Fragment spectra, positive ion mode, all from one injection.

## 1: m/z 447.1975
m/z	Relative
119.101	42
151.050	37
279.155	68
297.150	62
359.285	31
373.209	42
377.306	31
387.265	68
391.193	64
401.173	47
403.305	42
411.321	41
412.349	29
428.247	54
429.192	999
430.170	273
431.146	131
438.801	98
The ion is C24H31O8+. A better scan would help confirm this. Eluted at 9.8 min.

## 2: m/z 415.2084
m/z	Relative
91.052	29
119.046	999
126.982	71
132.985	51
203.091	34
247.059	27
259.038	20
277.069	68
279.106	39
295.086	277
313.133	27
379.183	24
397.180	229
Best ion formula, uncertain: C24H31O6+. A better scan would help confirm this. Much of the strong signal is not assigned to this ion. Eluted at 9.8 min.

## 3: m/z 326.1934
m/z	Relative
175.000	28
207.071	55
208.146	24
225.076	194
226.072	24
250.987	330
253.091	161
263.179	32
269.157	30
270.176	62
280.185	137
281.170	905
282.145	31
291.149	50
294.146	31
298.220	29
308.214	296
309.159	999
The ion is C17H28NO5+. A better scan would help confirm this. Much of the strong signal is not assigned to this ion. Eluted at 9.9 min.

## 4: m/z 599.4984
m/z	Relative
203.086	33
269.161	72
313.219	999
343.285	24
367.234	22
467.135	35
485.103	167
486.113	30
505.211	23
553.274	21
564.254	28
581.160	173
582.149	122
Best ion formula, uncertain: C39H67O4+. A better scan would help confirm this. Eluted at 9.9 min.

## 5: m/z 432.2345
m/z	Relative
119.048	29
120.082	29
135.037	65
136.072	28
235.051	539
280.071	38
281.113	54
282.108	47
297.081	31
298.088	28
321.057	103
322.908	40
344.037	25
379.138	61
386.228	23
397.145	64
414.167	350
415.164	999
Best ion formula, uncertain: C24H34NO6+. A better scan would help confirm this. Much of the strong signal is not assigned to this ion. Eluted at 9.9 min.

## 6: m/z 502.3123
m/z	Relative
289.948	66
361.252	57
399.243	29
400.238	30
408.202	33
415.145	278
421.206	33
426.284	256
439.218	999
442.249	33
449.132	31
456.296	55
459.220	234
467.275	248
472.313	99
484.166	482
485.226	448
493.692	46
The ion is C29H44NO6+. A better scan would help confirm this. Much of the strong signal is not assigned to this ion. Eluted at 9.9 min.

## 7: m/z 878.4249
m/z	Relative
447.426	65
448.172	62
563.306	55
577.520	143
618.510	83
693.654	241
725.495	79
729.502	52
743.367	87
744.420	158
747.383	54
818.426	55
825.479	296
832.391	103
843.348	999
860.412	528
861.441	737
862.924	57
Best ion formula, uncertain: C48H64NO14+. This ion alone may not settle the call. Much of the strong signal is not assigned to this ion. Eluted at 10.0 min.

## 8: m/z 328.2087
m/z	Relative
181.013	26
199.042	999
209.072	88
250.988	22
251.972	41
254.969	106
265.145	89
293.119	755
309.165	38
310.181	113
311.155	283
Best ion formula, uncertain: C17H30NO5+. A better scan would help confirm this. Much of the strong signal is not assigned to this ion. Eluted at 10.2 min.

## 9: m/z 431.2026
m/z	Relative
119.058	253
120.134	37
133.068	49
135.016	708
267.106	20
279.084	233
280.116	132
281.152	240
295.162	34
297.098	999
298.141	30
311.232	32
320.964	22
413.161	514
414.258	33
Best ion formula, uncertain: C24H31O7+. A better scan would help confirm this. Much of the strong signal is not assigned to this ion. Eluted at 10.2 min.

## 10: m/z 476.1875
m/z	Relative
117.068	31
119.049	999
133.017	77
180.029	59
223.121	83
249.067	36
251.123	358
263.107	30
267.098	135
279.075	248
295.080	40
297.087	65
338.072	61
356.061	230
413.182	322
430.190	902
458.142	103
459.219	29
Best ion formula, uncertain: C24H30NO9+. A better scan would help confirm this. Eluted at 10.3 min.

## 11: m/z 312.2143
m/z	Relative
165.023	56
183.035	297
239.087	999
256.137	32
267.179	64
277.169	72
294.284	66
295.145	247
The ion is C17H30NO4+. A better scan would help confirm this. Much of the strong signal is not assigned to this ion. Eluted at 10.3 min.

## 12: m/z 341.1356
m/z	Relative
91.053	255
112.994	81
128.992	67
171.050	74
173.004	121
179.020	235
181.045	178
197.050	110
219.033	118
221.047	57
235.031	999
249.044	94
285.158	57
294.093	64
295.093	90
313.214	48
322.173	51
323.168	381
The ion is C20H21O5+. A better scan would help confirm this. Much of the strong signal is not assigned to this ion. Eluted at 10.3 min.

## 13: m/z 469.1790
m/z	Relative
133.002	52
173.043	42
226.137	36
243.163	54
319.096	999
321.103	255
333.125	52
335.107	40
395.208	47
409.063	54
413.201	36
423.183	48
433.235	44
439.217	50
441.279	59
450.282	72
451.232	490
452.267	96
Best ion formula, uncertain: C24H30NaO8+. A better scan would help confirm this. Eluted at 10.4 min.

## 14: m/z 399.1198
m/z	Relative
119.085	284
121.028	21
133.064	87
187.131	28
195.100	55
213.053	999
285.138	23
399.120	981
Best ion formula, uncertain: C25H19O5+. Class: Benzene and substituted derivatives. Estimated probability 0.66. Eluted at 10.4 min.
Ranked candidates for C25H18O5 [M+H]+: bis[4-(4-hydroxyphenoxy)phenyl]methanone, O=C(c1ccc(Oc2ccc(O)cc2)cc1)c1ccc(Oc2ccc(O)cc2)cc1 (24%); bis[4-hydroxy-2-(4-hydroxyphenyl)phenyl]methanone, O=C(c1ccc(O)cc1-c1ccc(O)cc1)c1ccc(O)cc1-c1ccc(O)cc1 (9%); bis[4-(3-hydroxyphenoxy)phenyl]methanone, O=C(c1ccc(Oc2cccc(O)c2)cc1)c1ccc(Oc2cccc(O)c2)cc1 (7%); bis[4-(2-hydroxyphenoxy)phenyl]methanone, O=C(c1ccc(Oc2ccccc2O)cc1)c1ccc(Oc2ccccc2O)cc1 (5%); bis[3-hydroxy-2-(4-hydroxyphenyl)phenyl]methanone, O=C(c1cccc(O)c1-c1ccc(O)cc1)c1cccc(O)c1-c1ccc(O)cc1 (4%); something else (51%)
Fragment ions: 119.085: C9H11+; 133.064: C9H9O+; 213.053: C13H9O3+; 399.120: precursor

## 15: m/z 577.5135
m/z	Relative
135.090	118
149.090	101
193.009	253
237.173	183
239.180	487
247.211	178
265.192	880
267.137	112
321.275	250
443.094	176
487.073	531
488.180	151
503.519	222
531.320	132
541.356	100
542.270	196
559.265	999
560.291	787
The ion is C37H69O4+. A better scan would help confirm this. Eluted at 10.5 min.

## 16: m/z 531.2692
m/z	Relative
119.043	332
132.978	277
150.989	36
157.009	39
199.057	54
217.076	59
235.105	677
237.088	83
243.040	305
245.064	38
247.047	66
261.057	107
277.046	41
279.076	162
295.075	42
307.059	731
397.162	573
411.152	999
Best ion formula, uncertain: C33H39O6+. This ion alone may not settle the call. Much of the strong signal is not assigned to this ion. Eluted at 10.6 min.

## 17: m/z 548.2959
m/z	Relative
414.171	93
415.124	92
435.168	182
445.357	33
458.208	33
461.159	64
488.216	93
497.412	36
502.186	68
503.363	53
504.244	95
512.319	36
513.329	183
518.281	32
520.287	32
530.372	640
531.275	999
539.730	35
Best ion formula, uncertain: C33H42NO6+. A better scan would help confirm this. Eluted at 10.6 min.

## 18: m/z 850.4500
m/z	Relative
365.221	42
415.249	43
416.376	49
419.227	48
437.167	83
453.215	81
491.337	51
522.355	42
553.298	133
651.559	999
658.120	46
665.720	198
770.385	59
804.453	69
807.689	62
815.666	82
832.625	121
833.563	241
Best ion formula, uncertain: C42H69NNaO15+. A better scan would help confirm this. Much of the strong signal is not assigned to this ion. Eluted at 10.8 min.

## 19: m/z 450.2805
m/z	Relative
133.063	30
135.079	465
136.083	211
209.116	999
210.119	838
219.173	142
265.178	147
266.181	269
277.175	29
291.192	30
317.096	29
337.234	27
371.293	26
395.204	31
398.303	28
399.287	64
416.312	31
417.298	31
Best ion formula, uncertain: C25H40NO6+. A better scan would help confirm this. Estimated probability 0.80. Eluted at 10.8 min.
Fragment ions: 135.079: C9H11O+; 209.116: C12H17O3+; 219.173: C15H23O+; 265.178: C16H25O3+

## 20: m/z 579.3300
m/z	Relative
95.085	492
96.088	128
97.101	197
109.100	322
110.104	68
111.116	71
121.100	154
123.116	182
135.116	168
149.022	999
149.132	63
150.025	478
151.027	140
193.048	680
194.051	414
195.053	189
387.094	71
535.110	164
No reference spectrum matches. No confident formula. Fragments with one fitting formula: 149.132 C11H17+, 135.116 C10H15+, 123.116 C9H15+, 121.100 C9H13+, 111.116 C8H15+, 109.100 C8H13+, 97.101 C7H13+, 95.085 C7H11+. Eluted at 10.9 min.

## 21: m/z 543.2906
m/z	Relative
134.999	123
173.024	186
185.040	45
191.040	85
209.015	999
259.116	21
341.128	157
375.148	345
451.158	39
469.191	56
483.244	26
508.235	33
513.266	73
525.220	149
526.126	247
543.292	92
Best ion formula, uncertain: C31H43O8+. A better scan would help confirm this. Much of the strong signal is not assigned to this ion. Eluted at 11.1 min.

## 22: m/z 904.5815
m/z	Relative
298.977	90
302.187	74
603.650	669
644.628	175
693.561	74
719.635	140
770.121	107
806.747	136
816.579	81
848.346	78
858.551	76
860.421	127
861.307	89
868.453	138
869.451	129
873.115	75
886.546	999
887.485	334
Tentatively the lipid PI 38:4 (C47H83O13P, [M+NH4]+). Eluted at 11.2 min.

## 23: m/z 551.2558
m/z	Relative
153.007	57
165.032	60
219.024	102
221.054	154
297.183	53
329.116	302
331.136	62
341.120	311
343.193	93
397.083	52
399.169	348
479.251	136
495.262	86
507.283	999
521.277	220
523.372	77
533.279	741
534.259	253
Best ion formula, uncertain: C30H40NaO8+. A better scan would help confirm this. Eluted at 11.3 min.

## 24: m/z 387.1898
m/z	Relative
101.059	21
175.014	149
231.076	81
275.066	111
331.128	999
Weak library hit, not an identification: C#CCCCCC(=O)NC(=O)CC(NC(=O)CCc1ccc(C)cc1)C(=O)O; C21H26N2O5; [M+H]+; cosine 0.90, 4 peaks. Ranked ion formulas (unconfirmed): C19H32O6P+ (score 0.54, explains 100%); C24H28NaO3+ (score 0.09, explains 100%). Assuming C19H32O6P+: assigned ions: 331.128 C15H24O6P+, 275.066 C11H16O6P+, 231.076 C10H16O4P+, 175.014 C6H8O4P+. Neutral losses: C4H8 to 331.128. Eluted at 11.3 min.

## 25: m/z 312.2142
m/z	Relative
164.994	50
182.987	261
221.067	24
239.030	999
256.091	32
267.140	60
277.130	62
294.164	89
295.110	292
The ion is C17H30NO4+. A better scan would help confirm this. Much of the strong signal is not assigned to this ion. Eluted at 11.3 min.

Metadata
Species: Homo sapiens
Mass spectrometer: LTQ Orbitrap Velos
Preparation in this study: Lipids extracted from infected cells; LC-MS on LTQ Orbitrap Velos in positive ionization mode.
This injection: material: cells; method: lipidomics, positive ionization, LTQ Orbitrap Velos; time: 12 h post-infection; strain: 2B4; dose: MOI 5; treatment: icSARS-CoV delta ORF6 mutant infection
Dataset: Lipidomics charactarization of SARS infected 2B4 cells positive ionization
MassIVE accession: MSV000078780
